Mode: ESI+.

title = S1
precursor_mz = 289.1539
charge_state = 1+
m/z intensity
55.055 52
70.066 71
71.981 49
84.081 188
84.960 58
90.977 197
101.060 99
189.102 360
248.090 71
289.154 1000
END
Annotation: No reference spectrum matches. No confident formula. Low-mass fragments fit 84.081 C5H10N+, 70.066 C4H8N+, 55.055 C4H7+. Possible markers: 84.081 (lysine or pipecolate immonium), 70.066 (proline immonium). Elutes at 2.7 min.

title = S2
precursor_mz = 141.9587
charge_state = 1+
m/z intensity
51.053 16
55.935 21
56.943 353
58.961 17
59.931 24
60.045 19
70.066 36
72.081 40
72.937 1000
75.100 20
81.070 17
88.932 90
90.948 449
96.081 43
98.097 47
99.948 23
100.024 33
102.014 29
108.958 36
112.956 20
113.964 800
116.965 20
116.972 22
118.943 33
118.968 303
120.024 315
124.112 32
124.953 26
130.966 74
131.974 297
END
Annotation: Reads as inorganic or metal-containing ion. Elutes at 2.6 min.

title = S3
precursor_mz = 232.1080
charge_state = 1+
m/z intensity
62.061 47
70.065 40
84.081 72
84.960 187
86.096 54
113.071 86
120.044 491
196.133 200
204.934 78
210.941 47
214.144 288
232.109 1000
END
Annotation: Tentative composition C12H14N3O2+. A better scan would help confirm this. Elutes at 2.6 min.

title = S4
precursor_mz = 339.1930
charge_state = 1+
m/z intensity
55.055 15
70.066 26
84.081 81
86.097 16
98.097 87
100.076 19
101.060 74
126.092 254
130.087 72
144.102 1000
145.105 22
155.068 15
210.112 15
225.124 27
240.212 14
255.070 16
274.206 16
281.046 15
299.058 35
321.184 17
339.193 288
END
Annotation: Tentative composition C17H27N2O5+. A better scan would help confirm this. Elutes at 2.7 min.
Peak formulas, by exact mass: 339.193 C17H27N2O5+ precursor; 144.102 C7H14NO2+ (C10H13NO3 lost); 130.087 C6H12NO2+; 126.092 C7H12NO+; 101.060 C5H9O2+; 98.097 C6H12N+; 84.081 C5H10N+

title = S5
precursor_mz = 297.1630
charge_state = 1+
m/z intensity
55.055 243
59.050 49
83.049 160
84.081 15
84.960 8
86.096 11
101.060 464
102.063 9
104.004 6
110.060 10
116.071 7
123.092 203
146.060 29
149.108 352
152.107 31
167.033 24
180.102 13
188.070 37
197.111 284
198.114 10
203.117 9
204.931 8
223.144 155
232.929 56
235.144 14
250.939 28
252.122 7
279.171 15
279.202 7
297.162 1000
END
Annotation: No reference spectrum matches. Formula candidates: C15H25N2O2S+, score 0.42. Low-mass fragments fit 149.108 C9H13N2+, 123.092 C7H11N2+, 83.049 C5H7O+, 59.050 C3H7O+, 55.055 C4H7+. Elutes at 2.6 min.

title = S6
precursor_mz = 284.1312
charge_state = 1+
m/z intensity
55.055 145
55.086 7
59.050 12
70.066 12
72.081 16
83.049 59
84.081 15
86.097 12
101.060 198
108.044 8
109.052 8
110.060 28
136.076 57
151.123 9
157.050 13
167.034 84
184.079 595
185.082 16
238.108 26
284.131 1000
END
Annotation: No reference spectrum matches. Formula candidates: C14H22NO3S+, score 0.68. The first would be C14H21NO3S as [M+H]+. Under C14H22NO3S+: fragments: 184.079 C9H14NOS+, 136.076 C8H10NO+, 110.060 C6H8NO+, 101.060 C5H9O2+, 83.049 C5H7O+, 55.055 C4H7+. Elutes at 2.6 min.

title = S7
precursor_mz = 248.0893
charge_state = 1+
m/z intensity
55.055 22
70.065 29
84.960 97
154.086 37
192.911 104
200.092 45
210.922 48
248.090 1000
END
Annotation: Tentative composition C11H15NNaO4+. Another ion of the same compound would help confirm this. Elutes at 2.6 min.

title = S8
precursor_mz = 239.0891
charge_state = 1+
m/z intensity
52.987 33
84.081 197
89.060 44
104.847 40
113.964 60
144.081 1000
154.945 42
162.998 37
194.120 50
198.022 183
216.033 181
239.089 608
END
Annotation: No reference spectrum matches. No confident formula. Low-mass fragments fit 144.081 C10H10N+, 84.081 C5H10N+. Possible markers: 84.081 (lysine or pipecolate immonium). Elutes at 2.6 min.

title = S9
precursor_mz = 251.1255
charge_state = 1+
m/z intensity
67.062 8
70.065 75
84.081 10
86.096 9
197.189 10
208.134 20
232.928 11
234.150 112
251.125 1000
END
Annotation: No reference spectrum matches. No confident formula. Low-mass fragments fit 86.096 C5H12N+, 84.081 C5H10N+, 70.065 C4H8N+. Possible markers: 70.065 (proline immonium). Elutes at 2.6 min.

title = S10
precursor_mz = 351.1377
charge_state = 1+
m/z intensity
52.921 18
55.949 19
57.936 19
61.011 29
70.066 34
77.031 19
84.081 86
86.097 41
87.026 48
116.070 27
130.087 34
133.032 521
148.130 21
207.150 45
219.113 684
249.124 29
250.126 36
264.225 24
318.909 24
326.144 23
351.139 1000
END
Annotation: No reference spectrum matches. Formula candidates: C17H23N2O4S+, score 0.17. Low-mass fragments fit 130.087 C6H12NO2+, 86.097 C5H12N+, 84.081 C5H10N+. Elutes at 2.6 min.

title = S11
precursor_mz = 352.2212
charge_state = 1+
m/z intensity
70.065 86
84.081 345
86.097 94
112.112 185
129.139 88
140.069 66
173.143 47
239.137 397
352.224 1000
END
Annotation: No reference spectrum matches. No confident formula. Low-mass fragments fit 129.139 C7H17N2+, 112.112 C7H14N+, 86.097 C5H12N+, 84.081 C5H10N+, 70.065 C4H8N+. Possible markers: 86.097 (leucine or isoleucine immonium), 84.081 (lysine or pipecolate immonium), 70.065 (proline immonium). Elutes at 2.6 min.

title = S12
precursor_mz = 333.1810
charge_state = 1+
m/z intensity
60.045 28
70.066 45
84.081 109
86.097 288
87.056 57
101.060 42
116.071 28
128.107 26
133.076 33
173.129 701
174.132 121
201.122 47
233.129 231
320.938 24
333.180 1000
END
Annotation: Tentative composition C18H25N2O4+. A better scan would help confirm this. Elutes at 2.6 min.
Peak formulas, by exact mass: 333.180 C18H25N2O4+ precursor; 233.129 C13H17N2O2+ (C5H8O2 lost); 173.129 C8H17N2O2+ (C10H8O2 lost); 133.076 C8H9N2+; 116.071 C5H10NO2+; 101.060 C5H9O2+; 87.056 C3H7N2O+; 86.097 C5H12N+; 84.081 C5H10N+; 70.066 C4H8N+

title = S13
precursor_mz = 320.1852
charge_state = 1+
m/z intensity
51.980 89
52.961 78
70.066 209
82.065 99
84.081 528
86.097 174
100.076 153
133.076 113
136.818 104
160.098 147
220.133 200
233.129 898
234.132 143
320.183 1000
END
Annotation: Ion C18H26NO4+, likely [M+H]+ of C18H25NO4; structure open. A better scan would help confirm this. Elutes at 2.6 min.
Chance of each structure for C18H25NO4 [M+H]+: CC(C)(C)OC(=O)N1CCCCC1C12CCC=C1C=CC(=O)O2 0.08; CC(C)(C)OC(=O)N1CCCCC1C12CCC=CC1=CC(=O)O2 0.04; Cc1ccc(CC2(C(=O)O)CCCN2C(=O)OC(C)(C)C)cc1 0.03; not listed 0.85
Peak formulas, by exact mass: 320.183 C18H26NO4+ precursor; 220.133 C13H18NO2+ (C5H8O2 lost); 160.098 C7H14NO3+ (C11H12O lost); 100.076 C5H10NO+; 86.097 C5H12N+; 84.081 C5H10N+; 82.065 C5H8N+; 70.066 C4H8N+

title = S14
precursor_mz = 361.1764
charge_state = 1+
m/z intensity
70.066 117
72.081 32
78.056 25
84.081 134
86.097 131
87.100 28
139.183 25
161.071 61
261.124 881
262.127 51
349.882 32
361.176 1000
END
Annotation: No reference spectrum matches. Formula candidates: C19H25N2O5+, score 0.36. Low-mass fragments fit 86.097 C5H12N+, 84.081 C5H10N+, 70.066 C4H8N+. Possible markers: 84.081 (lysine or pipecolate immonium). Elutes at 2.6 min.

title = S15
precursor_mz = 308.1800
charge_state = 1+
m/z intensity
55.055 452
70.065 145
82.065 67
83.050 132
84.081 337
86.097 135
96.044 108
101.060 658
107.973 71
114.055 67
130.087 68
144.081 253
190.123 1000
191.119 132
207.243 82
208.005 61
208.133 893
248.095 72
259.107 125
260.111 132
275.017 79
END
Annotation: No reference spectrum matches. No confident formula. Low-mass fragments fit 144.081 C10H10N+, 114.055 C5H8NO2+, 86.097 C5H12N+, 84.081 C5H10N+, 83.050 C5H7O+, 82.065 C5H8N+, 70.065 C4H8N+, 55.055 C4H7+. Possible markers: 84.081 (lysine or pipecolate immonium). Elutes at 2.6 min.

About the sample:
Source: Rattus norvegicus
Instrument: Q Exactive
Preparation in this study: Fecal extracts analysed by reversed-phase C18 LC-MS/MS on a Q Exactive in positive mode.
Treatment: prebiotic diet
Material: feces
Project: ONR Primary - Rat - fecal
